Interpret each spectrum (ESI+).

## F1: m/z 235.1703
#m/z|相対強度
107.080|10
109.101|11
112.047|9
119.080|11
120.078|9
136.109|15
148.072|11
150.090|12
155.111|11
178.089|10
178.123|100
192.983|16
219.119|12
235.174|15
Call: By mass alone: 109.101 C8H13+. Observed at 4.7 min.

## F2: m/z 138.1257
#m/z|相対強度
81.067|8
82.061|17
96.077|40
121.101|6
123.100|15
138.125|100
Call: Mass differences fit C3H6 to 96.077. Observed at 5.2 min.

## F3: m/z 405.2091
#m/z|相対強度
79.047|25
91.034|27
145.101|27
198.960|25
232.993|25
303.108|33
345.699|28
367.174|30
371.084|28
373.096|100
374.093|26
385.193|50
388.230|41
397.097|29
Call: By mass alone: 145.101 C11H13+. Observed at 5.9 min.

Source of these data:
Sample origin: Citrus sinensis
Mass spectrometer: maXis 4G
Material: leaf
Extract: ethanol (100%)
Study: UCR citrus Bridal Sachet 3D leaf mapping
